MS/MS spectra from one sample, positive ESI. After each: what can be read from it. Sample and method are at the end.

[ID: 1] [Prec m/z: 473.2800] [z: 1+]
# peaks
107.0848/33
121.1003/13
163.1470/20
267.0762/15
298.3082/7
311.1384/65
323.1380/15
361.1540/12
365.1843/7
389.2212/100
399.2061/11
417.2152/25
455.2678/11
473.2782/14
By mass alone: 163.1470 C12H19+, 121.1003 C9H13+, 107.0848 C8H11+. No confident formula. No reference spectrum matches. Retention 21.2 min.

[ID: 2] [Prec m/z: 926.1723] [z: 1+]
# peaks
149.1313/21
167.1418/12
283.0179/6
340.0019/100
By mass alone: 167.1418 C11H19O+, 149.1313 C11H17+. No confident formula. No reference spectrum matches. Retention 21.0 min.

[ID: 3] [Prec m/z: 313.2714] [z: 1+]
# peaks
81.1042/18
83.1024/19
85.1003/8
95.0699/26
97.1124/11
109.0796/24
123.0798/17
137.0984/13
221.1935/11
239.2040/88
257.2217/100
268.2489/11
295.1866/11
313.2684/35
Ion formula C19H37O3+; adduct and structure open. This scan alone may not settle the call. Some main peaks are unassigned, so the spectrum may be mixed. Retention 21.8 min.

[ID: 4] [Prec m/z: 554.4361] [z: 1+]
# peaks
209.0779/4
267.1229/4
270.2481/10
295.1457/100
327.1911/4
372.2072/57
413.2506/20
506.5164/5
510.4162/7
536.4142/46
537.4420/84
Ion formula C32H60NO6+; adduct and structure open. This scan alone may not settle the call. Retention 21.7 min.

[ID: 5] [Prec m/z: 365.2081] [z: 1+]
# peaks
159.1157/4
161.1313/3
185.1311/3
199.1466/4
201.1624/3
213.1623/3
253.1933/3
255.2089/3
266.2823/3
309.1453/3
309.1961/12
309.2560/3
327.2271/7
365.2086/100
Losses from the precursor: C4H8 to 309.1453. By mass alone: 161.1313 C12H17+, 159.1157 C12H15+. No confident formula. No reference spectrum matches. Retention 21.1 min.

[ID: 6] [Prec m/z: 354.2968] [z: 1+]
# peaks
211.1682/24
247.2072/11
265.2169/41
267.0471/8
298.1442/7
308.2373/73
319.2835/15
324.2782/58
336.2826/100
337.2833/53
Tentative composition C21H40NO3+. Retention 21.7 min.

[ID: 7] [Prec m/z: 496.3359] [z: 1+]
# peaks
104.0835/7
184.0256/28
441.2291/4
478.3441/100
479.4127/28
Ion formula C24H51NO7P+; adduct and structure open. This scan alone may not settle the call. Some main peaks are unassigned, so the spectrum may be mixed. Retention 21.1 min.

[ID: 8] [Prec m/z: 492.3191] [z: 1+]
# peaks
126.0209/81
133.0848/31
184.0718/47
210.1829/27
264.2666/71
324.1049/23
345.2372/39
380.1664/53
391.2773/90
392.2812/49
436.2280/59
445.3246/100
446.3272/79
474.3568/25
By mass alone: 133.0848 C6H13O3+. Commonly read as 133.0848 (polyethylene glycol unit), though other structures fit. No confident formula. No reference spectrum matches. Retention 21.8 min.

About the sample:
Source: Homo sapiens
Acquired on: LTQ Orbitrap Velos
Preparation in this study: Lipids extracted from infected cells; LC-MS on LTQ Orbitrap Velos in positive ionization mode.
Sample: material: cells; method: lipidomics, positive ionization, LTQ Orbitrap Velos; treatment: mock infection; time: 72 h post-infection; strain: 2B4; dose: MOI 5
Dataset: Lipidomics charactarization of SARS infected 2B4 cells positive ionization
